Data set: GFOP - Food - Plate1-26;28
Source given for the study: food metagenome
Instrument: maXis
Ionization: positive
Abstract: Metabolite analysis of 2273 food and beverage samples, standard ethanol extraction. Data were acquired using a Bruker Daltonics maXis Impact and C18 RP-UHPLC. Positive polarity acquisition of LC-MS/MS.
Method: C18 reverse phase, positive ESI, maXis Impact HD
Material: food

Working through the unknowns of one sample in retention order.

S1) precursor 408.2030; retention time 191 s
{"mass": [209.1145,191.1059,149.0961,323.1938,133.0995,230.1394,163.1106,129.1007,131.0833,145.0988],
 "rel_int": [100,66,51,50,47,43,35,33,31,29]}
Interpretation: Ion formula probably C21H30NO7+. This spectrum alone may not be enough to confirm it.

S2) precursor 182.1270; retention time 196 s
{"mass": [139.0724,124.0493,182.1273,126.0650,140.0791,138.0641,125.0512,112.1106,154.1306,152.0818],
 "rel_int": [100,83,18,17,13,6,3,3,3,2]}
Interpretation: Neutral losses: C3H6 to 140.0791, C4H8 to 126.0650.

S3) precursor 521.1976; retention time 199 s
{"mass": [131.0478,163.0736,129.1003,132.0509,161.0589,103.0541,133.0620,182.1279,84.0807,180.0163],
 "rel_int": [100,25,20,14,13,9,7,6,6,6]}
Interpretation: Fragments with one fitting formula: 103.0541 C8H7+, 84.0807 C5H10N+.

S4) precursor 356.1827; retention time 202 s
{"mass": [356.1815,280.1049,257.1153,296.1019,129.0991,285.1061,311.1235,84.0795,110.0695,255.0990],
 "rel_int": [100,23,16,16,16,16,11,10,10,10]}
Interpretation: Neutral losses: C2H7N to 311.1235. Ion formula probably C14H31NO7P+. A better scan would help confirm this.

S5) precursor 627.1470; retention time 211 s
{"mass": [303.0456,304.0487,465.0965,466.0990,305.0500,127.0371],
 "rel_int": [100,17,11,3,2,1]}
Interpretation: Neutral losses: C6H10O5 to 465.0965. Ranked ion formulas (unconfirmed): C32H28NaO12+ 0.22.

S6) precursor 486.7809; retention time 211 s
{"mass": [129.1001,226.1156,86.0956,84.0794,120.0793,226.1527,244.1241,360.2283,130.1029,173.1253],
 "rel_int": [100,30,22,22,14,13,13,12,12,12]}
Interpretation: Fragments with one fitting formula: 86.0956 C5H12N+. Possible markers: 86.0956 (leucine or isoleucine immonium).

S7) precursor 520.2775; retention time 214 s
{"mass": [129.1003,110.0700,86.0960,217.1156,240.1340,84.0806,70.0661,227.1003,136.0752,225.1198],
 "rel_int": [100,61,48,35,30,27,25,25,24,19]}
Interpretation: Fragments with one fitting formula: 86.0960 C5H12N+, 84.0806 C5H10N+, 70.0661 C4H8N+. Possible markers: 86.0960 (leucine or isoleucine immonium), 84.0806 (lysine or pipecolate immonium), 70.0661 (proline immonium).

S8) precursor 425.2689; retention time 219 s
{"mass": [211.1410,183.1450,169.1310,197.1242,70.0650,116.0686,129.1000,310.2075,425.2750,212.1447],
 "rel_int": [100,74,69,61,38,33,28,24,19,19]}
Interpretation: Fragments with one fitting formula: 70.0650 C4H8N+. Possible markers: 70.0650 (proline immonium).

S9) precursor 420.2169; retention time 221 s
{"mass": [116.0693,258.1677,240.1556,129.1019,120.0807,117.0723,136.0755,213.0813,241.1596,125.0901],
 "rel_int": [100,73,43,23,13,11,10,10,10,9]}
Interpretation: Fragments with one fitting formula: 120.0807 C8H10N+.

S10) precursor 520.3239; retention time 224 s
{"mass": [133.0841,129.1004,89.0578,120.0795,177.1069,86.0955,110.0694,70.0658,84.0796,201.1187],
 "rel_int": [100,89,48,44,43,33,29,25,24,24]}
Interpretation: Fragments with one fitting formula: 86.0955 C5H12N+, 70.0658 C4H8N+. Possible markers: 86.0955 (leucine or isoleucine immonium), 70.0658 (proline immonium).

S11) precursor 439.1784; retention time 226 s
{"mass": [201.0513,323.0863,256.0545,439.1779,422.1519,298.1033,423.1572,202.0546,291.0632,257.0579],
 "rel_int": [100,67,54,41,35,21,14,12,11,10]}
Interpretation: Neutral losses: NH3 to 422.1519. Ranked ion formulas (unconfirmed): C21H28N4NaO3S+ 0.11.

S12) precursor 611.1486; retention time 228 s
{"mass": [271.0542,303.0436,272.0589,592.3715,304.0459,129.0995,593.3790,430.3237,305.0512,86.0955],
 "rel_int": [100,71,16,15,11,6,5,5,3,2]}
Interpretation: Ranked ion formulas (unconfirmed): C27H28N2NaO13+ 0.11.

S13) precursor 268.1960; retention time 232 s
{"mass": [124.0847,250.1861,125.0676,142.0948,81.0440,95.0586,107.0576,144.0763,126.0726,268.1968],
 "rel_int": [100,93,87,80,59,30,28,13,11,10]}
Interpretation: Neutral losses: H2O to 250.1861.

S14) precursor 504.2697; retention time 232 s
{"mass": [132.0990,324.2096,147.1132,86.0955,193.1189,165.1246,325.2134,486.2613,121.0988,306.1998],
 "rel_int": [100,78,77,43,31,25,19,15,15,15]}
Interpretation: Neutral losses: H2O to 486.2613. Fragments with one fitting formula: 86.0955 C5H12N+. Possible markers: 86.0955 (leucine or isoleucine immonium).

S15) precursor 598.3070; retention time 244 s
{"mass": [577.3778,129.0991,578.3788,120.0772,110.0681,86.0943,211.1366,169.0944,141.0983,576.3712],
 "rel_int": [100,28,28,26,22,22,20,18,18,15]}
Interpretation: No confident match or formula.

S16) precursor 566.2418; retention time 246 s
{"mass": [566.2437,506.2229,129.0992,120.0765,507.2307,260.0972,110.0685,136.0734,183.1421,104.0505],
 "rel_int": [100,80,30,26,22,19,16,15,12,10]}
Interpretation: Neutral losses: C2H4O2 to 506.2229. Fragments with one fitting formula: 104.0505 C7H6N+.

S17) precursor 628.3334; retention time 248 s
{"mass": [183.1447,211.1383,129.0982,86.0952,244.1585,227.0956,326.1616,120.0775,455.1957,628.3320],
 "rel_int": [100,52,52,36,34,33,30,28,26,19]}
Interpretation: No annotation.

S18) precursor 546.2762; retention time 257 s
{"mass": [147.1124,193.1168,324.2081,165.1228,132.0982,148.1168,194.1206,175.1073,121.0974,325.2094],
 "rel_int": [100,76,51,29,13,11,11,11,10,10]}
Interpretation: Fragments with one fitting formula: 165.1228 C6H17N2O3+, 147.1124 C6H15N2O2+.

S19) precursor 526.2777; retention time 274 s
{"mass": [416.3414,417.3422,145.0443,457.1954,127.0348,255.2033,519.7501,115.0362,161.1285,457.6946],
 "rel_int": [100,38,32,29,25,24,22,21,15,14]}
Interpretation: Unassigned.

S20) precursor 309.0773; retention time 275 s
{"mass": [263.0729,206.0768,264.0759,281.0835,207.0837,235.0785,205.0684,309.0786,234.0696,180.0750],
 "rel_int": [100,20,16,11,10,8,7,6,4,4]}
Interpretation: Neutral losses: CO to 281.0835, CH2O2 to 263.0729.

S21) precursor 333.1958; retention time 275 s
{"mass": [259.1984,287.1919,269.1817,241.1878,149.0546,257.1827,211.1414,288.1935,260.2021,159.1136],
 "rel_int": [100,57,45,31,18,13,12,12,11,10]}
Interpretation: Unknown.

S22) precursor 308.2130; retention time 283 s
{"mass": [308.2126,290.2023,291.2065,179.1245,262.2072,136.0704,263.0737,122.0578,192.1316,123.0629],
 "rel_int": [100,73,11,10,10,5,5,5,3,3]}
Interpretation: Neutral losses: H2O to 290.2023, CH2O2 to 262.2072.

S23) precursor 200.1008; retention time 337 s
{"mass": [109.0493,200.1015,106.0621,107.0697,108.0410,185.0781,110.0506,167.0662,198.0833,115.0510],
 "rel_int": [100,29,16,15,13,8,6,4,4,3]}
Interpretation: Ion C8H14N3O3+, likely [M+H]+ of C8H13N3O3; structure open.

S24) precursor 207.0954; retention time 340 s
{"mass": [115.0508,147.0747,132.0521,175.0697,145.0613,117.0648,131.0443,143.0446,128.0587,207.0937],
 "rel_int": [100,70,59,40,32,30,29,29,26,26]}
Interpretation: Neutral losses: CH4O to 175.0697, C2H4O2 to 147.0747. Fragments with one fitting formula: 117.0648 C4H9N2O2+.

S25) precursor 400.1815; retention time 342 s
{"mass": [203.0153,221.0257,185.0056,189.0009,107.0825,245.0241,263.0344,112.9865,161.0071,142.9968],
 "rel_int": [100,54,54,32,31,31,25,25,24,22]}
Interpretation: Fragments with one fitting formula: 142.9968 C5H3O5+.

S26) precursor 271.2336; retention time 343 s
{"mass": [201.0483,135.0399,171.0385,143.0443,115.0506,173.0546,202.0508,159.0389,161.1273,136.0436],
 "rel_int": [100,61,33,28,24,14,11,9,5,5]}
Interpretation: Unknown.

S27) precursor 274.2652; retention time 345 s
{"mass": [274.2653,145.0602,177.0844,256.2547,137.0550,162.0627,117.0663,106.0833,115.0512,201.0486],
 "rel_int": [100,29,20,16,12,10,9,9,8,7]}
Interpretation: Neutral losses: H2O to 256.2547.

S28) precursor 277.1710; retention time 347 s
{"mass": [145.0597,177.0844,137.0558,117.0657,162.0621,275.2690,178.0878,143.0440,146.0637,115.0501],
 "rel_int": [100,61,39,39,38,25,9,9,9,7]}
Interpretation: Fragments with one fitting formula: 117.0657 C4H9N2O2+, 115.0501 C4H7N2O2+.

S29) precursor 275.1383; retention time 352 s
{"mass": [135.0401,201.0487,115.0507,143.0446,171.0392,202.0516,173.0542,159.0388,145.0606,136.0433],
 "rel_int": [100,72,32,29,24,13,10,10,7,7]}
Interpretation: The ion is C15H19N2O3+. Much of the strong signal is not assigned to this ion.

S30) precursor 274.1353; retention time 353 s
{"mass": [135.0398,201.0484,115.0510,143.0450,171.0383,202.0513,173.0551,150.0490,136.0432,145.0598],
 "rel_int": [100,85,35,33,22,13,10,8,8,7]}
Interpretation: Unassigned.

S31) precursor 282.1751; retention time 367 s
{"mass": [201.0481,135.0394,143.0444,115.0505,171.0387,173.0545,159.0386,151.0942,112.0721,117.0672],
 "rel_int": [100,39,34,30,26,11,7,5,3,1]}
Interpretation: No annotation.

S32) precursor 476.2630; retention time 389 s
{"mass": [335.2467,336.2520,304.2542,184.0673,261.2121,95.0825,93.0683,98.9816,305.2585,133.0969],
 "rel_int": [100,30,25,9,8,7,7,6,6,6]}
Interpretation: Fragments with one fitting formula: 133.0969 C5H13N2O2+.

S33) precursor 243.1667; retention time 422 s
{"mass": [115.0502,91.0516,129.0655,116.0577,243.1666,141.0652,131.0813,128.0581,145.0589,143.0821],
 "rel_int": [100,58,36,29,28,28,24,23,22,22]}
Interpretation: Unassigned.

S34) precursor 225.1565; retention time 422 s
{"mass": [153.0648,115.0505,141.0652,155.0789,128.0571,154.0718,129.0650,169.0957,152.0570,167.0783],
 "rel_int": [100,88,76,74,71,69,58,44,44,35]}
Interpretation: Unassigned.
